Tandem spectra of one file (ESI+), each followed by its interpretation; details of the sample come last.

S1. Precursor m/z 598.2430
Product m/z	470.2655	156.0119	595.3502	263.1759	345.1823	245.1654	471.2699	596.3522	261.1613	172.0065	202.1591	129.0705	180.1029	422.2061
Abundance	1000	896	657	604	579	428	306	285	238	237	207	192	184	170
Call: Low-mass fragments fit 129.0705 C10H9+. tR 253 s.

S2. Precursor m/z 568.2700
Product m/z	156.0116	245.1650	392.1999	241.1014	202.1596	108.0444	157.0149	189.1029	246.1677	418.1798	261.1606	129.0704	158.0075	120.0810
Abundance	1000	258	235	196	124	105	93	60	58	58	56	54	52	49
annotation	C6H6NO2S+	C15H21N2O+	C20H30N3O3S+	-	C14H20N+	C6H6NO+	-	C11H13N2O+	-	C21H28N3O4S+	C15H21N2O2+	C10H9+	C5H4NO5+	C8H10N+
Call: Likely formula C27H41N3O8S ([M+H]+, ion C27H42N3O8S+). tR 261 s.

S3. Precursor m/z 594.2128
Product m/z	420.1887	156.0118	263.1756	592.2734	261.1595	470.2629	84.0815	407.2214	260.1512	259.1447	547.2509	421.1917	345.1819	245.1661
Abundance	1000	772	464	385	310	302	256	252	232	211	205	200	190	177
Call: Ranked ion formulas (unconfirmed): C27H36N3O10S+ (84% of fragment height). Low-mass fragments fit 84.0815 C5H10N+. Often a marker: 84.0815 (lysine or pipecolate immonium); isomers are possible. tR 265 s.

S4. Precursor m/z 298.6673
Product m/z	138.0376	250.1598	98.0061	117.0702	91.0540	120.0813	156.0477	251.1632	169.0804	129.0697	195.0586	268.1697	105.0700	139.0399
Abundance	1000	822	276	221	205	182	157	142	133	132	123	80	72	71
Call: Low-mass fragments fit 91.0540 C7H7+. Often a marker: 91.0540 (benzyl or tropylium); isomers are possible. tR 261 s.

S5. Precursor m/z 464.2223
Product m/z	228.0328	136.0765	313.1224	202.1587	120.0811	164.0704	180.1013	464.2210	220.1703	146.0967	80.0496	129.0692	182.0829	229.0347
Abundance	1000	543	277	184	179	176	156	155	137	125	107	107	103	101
annotation	C9H10NO4S+	C8H10NO+	C14H21N2O4S+	C14H20N+	C8H10N+	C9H10NO2+	C10H14NO2+	C23H34N3O5S+ (precursor)	C14H22NO+	C10H12N+	C5H6N+	C10H9+	-	-
Call: Likely formula C23H33N3O5S ([M+H]+, ion C23H34N3O5S+). tR 253 s.

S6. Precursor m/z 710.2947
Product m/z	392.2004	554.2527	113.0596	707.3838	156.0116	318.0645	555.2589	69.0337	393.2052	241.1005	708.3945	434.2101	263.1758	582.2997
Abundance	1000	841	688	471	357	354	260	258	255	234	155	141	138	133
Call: Low-mass fragments fit 113.0596 C6H9O2+, 69.0337 C4H5O+. tR 262 s.

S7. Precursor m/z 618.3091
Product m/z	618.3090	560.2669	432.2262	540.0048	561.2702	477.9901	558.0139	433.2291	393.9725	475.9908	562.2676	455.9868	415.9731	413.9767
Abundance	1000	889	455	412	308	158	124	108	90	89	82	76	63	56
annotation	C32H45N5NaO4S+ (precursor)	-	C24H31N3NaO3+	-	-	-	-	-	-	-	-	-	-	-
Call: Likely formula C32H45N5O4S ([M+Na]+, ion C32H45N5NaO4S+). tR 262 s.
Candidates for C32H45N5O4S [M+Na]+, with the chance of each: 0.11 CC(C)C(NC(=O)N(C)Cc1csc(C(C)(C)O)n1)C(=O)NC(Cc1ccccc1)CC(O)C(N)Cc1ccccc1; 0.89 none of these

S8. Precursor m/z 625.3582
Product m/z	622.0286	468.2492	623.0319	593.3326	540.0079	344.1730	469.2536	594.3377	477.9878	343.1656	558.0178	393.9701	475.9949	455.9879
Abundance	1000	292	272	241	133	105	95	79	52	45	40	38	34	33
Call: Composition C34H49N4O7+; not identified further. A better scan would help confirm this. Some main peaks are unassigned, so the spectrum may be mixed. tR 246 s.

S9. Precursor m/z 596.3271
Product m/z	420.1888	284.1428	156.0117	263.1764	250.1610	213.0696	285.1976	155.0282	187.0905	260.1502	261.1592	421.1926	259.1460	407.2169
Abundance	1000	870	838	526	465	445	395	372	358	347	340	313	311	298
annotation	C25H28N2O2S+•	-	C6H6NO2S+	C15H23N2O2+	-	-	C18H25N2O+	C6H7N2OS+	C8H15N2OS+	C13H18N5O+	C15H21N2O2+	-	-	C25H31N2OS+
Call: [M+H]+ of C32H45N5O4S; best candidate, uncertain: CC(C)C(NC(=O)N(C)Cc1csc(C(C)(C)O)n1)C(=O)NC(Cc1ccccc1)CC(O)C(N)Cc1ccccc1. A better scan would help confirm this. tR 263 s.
Candidates for C32H45N5O4S [M+H]+, with the chance of each: 0.51 CC(C)C(NC(=O)N(C)Cc1csc(C(C)(C)O)n1)C(=O)NC(Cc1ccccc1)CC(O)C(N)Cc1ccccc1; 0.03 CC(C)C1=NC(CN(C)C(=O)NC(C(=O)NC(Cc2ccccc2)CC(O)C(N)Cc2ccccc2)C(C)C)=CS1=O; 0.03 CC(C)c1scc(CN(C)C(=O)NC(C(=O)NC(Cc2ccccc2)CC(O)C(N)Cc2ccccc2)C(C)C)[n+]1[O-]; 0.43 none of these

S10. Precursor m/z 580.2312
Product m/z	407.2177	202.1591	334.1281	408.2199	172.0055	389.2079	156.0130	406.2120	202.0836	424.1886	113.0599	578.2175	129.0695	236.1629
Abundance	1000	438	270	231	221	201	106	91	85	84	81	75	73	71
annotation	C21H31N2O6+	C14H20N+	-	-	C6H6NO3S+	C21H29N2O5+	-	C24H28N3O3+	-	-	C6H9O2+	-	C10H9+	-
Call: Tentative composition C27H38N3O9S+. tR 258 s.

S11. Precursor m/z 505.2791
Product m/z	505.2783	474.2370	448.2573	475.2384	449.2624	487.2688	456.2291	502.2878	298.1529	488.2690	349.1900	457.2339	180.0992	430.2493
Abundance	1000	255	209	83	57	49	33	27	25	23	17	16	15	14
annotation	-	C26H33N3NaO4+	C25H35N3NaO3+	-	-	C27H36N4NaO3+	-	-	C15H21N3NaO2+	-	-	-	C8H15NNaO2+	C27H32N3O2+
Call: Likely formula C27H38N4O4 ([M+Na]+, ion C27H38N4NaO4+). Another ion of the same compound would help confirm this. tR 264 s.

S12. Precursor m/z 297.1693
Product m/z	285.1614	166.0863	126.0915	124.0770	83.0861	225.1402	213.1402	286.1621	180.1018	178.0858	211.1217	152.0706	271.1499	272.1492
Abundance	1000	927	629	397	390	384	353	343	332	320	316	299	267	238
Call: Low-mass fragments fit 126.0915 C7H12NO+, 83.0861 C6H11+. tR 247 s.

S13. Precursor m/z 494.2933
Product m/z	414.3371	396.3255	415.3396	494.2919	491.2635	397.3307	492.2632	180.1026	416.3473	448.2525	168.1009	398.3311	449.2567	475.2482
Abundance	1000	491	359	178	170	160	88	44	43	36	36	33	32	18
annotation	C27H44NO2+	C27H42NO+	-	C27H44NO5S+ (precursor)	-	-	-	C10H14NO2+	-	-	-	-	-	-
Call: Likely formula C27H43NO5S ([M+H]+, ion C27H44NO5S+). tR 253 s.

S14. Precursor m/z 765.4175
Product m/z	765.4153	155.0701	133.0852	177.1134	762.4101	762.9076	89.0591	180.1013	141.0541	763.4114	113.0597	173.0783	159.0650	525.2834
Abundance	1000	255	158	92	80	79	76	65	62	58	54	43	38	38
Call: Low-mass fragments fit 113.0597 C6H9O2+, 89.0591 C4H9O2+. Often a marker: 89.0591 (polyethylene glycol unit); isomers are possible. tR 245 s.

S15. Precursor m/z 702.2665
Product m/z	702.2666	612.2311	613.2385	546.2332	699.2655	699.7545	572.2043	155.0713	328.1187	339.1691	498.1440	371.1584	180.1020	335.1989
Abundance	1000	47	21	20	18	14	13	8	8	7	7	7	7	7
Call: Ranked ion formulas (unconfirmed): C37H40N3O11+ (80% of fragment height). tR 271 s.

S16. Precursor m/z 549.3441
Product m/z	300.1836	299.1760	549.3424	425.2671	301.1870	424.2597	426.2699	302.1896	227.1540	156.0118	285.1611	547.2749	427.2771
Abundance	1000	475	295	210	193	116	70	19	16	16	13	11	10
annotation	C18H24N2O2+•	C18H23N2O2+	C32H45N4O4+ (precursor)	-	-	C25H34N3O3+	-	-	-	-	-	-	-
Call: Likely formula C32H44N4O4 ([M+H]+, ion C32H45N4O4+). A better scan would help confirm this. tR 272 s.

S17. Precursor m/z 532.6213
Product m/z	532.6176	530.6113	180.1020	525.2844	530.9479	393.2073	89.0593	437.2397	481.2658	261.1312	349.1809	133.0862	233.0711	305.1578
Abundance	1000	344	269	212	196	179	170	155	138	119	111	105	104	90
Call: Low-mass fragments fit 133.0862 C6H13O3+, 89.0593 C4H9O2+. Often a marker: 133.0862 (polyethylene glycol unit), 89.0593 (polyethylene glycol unit); isomers are possible. tR 246 s.

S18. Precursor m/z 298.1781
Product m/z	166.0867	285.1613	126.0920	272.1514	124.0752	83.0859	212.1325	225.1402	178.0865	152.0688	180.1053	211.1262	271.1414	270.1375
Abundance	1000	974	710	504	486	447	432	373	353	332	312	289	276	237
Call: Low-mass fragments fit 126.0920 C7H12NO+, 83.0859 C6H11+. tR 249 s.

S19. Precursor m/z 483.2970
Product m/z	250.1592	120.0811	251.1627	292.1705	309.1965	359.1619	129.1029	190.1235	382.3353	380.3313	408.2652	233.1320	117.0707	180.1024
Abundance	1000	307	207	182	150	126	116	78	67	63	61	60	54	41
annotation	C18H20N+	C8H10N+	-	C20H22NO+	C20H25N2O+	-	C6H13N2O+	C12H16NO+	-	-	C25H34N3O2+	C18H17+	C9H9+	C10H14NO2+
Call: Likely formula C27H38N4O4 ([M+H]+, ion C27H39N4O4+). tR 264 s.

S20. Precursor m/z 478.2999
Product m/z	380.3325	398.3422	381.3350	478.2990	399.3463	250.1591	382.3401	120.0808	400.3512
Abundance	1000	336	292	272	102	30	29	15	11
annotation	C27H42N+	C27H44NO+	-	C27H44NO4S+ (precursor)	-	-	-	-	-
Call: Tentative composition C27H44NO4S+. tR 266 s.

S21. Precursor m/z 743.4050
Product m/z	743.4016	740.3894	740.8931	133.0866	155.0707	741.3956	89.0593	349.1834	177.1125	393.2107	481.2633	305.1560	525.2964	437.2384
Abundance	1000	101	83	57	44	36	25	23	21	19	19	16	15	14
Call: Low-mass fragments fit 155.0707 C8H11O3+, 133.0866 C6H13O3+, 89.0593 C4H9O2+. Often a marker: 133.0866 (polyethylene glycol unit), 89.0593 (polyethylene glycol unit); isomers are possible. tR 241 s.

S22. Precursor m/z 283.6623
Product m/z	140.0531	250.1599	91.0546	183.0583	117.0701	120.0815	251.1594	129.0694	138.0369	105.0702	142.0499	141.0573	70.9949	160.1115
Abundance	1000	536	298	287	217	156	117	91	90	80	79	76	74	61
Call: No annotation. tR 283 s.

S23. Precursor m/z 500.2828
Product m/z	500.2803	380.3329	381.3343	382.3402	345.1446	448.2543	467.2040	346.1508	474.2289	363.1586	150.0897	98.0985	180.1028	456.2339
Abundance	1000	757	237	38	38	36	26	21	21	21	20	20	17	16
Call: Tentative composition C27H43NNaO4S+. tR 266 s.

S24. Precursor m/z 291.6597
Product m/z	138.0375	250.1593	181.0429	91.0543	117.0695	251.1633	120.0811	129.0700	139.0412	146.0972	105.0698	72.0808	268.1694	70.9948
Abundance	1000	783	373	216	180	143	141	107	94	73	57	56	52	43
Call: Low-mass fragments fit 91.0543 C7H7+, 72.0808 C4H10N+. Often a marker: 91.0543 (benzyl or tropylium); isomers are possible. tR 248 s.

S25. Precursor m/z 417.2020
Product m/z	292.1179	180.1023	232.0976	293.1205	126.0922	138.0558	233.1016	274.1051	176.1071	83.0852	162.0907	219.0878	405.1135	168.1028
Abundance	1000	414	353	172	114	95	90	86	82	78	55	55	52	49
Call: Low-mass fragments fit 138.0558 C7H8NO2+, 126.0922 C7H12NO+, 83.0852 C6H11+. tR 256 s.

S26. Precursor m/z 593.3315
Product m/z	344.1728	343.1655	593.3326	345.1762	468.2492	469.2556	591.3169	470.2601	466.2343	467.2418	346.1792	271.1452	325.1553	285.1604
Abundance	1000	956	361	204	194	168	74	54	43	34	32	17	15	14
annotation	C19H24N2O4+•	C19H23N2O4+	C33H45N4O6+ (precursor)	-	C26H34N3O5+	C26H35N3O5+•	-	-	C26H32N3O5+	-	-	-	-	-
Call: Likely formula C33H44N4O6 ([M+H]+, ion C33H45N4O6+). tR 245 s.
Candidates for C33H44N4O6 [M+H]+, with the chance of each: 0.12 CCC1=C(C)C(=O)NC1CC1=NC(=Cc2[nH]c(CC3NC(=O)C(CC)C3C)c(C)c2CCC(=O)O)C(CCC(=O)O)=C1C (in silico); 0.04 CCC=C(C)C(Cc1[nH]c(C=C2N=C(CC3NC(=O)C(C)=C3CC)C(C)=C2CCC(=O)O)c(CCC(=O)O)c1C)NC=O; 0.84 none of these

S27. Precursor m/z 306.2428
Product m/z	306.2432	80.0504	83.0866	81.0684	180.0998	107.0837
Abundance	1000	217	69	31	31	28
annotation	C19H32NO2+ (precursor)	C5H6N+	C6H11+	-	-	-
Call: Tentative composition C19H32NO2+. tR 276 s.

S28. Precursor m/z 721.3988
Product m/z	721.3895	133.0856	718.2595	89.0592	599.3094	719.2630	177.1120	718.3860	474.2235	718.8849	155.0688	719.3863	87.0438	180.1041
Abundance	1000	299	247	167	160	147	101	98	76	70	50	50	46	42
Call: Low-mass fragments fit 89.0592 C4H9O2+, 87.0438 C4H7O2+. Often a marker: 89.0592 (polyethylene glycol unit); isomers are possible. tR 242 s.

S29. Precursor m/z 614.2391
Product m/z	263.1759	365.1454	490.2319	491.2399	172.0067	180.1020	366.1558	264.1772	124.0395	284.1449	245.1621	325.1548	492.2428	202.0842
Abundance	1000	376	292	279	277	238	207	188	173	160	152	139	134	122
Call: Low-mass fragments fit 124.0395 C6H6NO2+. tR 245 s.

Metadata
Species: Homo sapiens
Acquired on: maXis
Preparation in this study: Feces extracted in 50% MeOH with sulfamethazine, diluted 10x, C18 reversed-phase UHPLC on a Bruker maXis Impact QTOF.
Extract: 50% methanol
Clinical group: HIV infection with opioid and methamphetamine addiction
Treatment: no buffer
Method: C18 RP-UHPLC, Bruker maXis Impact
Material: feces
Dataset: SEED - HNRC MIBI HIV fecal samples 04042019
Keywords: CMI, SEED, HIV, fecal, Human
